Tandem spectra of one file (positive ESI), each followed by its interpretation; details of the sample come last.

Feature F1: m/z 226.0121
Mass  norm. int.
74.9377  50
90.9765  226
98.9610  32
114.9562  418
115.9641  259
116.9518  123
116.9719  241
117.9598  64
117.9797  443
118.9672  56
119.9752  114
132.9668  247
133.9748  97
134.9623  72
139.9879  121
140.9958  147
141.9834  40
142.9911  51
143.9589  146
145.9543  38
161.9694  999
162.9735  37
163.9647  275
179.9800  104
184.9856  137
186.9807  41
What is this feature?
Likely inorganic or metal-containing ion. Confidence 0.80. Retention 338 s.

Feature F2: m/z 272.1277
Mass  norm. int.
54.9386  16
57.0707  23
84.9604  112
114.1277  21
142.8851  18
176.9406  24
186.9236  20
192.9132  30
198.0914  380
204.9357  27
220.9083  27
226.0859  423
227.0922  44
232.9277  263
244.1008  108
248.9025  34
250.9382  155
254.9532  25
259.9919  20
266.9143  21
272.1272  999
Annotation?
Neutral losses: C2H6O to 226.0859. Retention 108 s.

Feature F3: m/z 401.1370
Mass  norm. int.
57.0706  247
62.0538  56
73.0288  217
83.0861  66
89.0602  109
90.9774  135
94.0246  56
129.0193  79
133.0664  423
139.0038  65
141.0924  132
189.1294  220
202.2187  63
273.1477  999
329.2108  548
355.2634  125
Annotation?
Not annotated. Retention 342 s.

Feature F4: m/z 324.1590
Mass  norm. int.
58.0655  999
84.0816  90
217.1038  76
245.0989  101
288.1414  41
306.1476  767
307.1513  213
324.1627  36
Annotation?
Likely formula C20H21NO3 ([M+H]+, ion C20H22NO3+). Confidence 0.87. Retention 160 s.
Peak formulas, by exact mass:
324.1627 precursor
306.1476 C20H20NO2+ (loss of H2O)
84.0816 C5H10N+
58.0655 C3H8N+

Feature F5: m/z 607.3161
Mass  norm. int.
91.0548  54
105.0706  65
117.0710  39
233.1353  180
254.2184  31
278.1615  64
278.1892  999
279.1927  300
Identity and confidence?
No confident match or formula. Retention 216 s.

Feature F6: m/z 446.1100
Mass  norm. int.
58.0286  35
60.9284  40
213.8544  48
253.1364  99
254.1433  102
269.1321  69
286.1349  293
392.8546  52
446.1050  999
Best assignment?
Ranked ion formulas (unconfirmed): C24H26Cl2NOS+ (score 0.18, explains 72%). Retention 142 s.

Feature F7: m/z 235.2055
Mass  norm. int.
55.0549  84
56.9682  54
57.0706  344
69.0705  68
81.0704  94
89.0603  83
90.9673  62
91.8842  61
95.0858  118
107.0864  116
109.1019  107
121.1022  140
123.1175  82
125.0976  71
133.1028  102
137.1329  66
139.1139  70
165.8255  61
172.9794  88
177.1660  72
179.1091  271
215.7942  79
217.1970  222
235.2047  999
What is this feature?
Best ion formula, uncertain: C16H27O+. Retention 332 s.

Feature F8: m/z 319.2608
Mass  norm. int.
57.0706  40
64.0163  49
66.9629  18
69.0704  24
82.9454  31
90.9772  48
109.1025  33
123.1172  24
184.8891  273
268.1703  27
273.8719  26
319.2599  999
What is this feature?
Ion formula C19H36NaO2+; adduct and structure open. This ion alone may not settle the call. Retention 335 s.

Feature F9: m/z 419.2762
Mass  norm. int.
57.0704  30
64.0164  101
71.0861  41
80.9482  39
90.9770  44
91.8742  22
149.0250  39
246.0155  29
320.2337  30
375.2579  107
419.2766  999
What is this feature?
Best ion formula, uncertain: C23H40NaO5+. This ion alone may not settle the call. Retention 320 s.

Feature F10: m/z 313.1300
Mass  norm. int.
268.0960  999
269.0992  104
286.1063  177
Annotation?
Ranked ion formulas (unconfirmed): C16H17N4O3+ (score 0.12, explains 77%). Retention 278 s.

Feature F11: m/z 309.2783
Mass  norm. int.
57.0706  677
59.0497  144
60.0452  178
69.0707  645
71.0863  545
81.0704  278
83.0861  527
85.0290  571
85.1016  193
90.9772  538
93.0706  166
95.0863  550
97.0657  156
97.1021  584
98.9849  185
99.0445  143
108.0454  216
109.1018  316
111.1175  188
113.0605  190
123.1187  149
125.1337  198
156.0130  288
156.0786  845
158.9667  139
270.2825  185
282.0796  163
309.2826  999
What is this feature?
Not annotated. Retention 346 s.

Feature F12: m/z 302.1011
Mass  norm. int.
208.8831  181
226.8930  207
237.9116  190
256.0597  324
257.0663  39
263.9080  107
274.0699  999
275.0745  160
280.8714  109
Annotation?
Likely formula C16H15NO5 ([M+H]+, ion C16H16NO5+). A better scan would help confirm this. Confidence 0.85. Retention 238 s.
Peak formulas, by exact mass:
274.0699 C14H12NO5+ (loss of C2H4)
256.0597 C14H10NO4+ (loss of C2H6O)
Possible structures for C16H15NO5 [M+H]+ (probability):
11% CCOC(=O)c1cn2c3c(cc(OC)cc3c1=O)C(=O)CC2
10% CCOC(=O)c1cn2c(cc1=O)-c1cc(O)c(O)cc1CC2
79% something else

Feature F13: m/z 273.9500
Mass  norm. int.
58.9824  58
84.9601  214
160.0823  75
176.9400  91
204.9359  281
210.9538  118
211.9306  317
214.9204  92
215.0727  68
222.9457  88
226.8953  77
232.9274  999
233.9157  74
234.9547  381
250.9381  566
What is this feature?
Likely inorganic or metal-containing ion. Confidence 0.80. Retention 96 s.

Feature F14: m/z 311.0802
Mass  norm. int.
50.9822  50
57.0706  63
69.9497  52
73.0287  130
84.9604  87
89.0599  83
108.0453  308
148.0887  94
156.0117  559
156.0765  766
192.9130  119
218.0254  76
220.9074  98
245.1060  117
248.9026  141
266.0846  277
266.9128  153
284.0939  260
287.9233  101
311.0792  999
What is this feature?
Tentatively Sulfadimethoxine, COc1cc(NS(=O)(=O)c2ccc(N)cc2)nc(OC)n1 (C12H14N4O4S, [M+H]+). Likely class: Benzene and substituted derivatives. Confidence 0.67. Retention 231 s.
Peak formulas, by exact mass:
311.0792 precursor
156.0765 C6H10N3O2+
156.0117 C6H6NO2S+
148.0887 C10H12O+•
108.0453 C6H6NO+
89.0599 C4H9O2+
73.0287 C3H5O2+
57.0706 C4H9+
Possible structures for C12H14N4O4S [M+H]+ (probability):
67% Sulfadimethoxine, COc1cc(NS(=O)(=O)c2ccc(N)cc2)nc(OC)n1
19% sulphamoprine, COc1cc(OC)nc(NS(=O)(=O)c2ccc(N)cc2)n1
7% Sulfadoxine, COc1ncnc(NS(=O)(=O)c2ccc(N)cc2)c1OC
7% something else

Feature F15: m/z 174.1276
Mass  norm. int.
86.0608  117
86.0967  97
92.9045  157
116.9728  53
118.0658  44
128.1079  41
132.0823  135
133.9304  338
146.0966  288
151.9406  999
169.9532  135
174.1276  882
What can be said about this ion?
Best ion formula, uncertain: C12H16N+. Much of the strong signal is not assigned to this ion. Retention 329 s.

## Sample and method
Acquired on: Q Exactive
Preparation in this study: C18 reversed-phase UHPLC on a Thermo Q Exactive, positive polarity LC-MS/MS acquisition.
Run details: run type: standard; method: C18 RP-UHPLC, positive mode, Q Exactive
Project: ONR HumanStudy
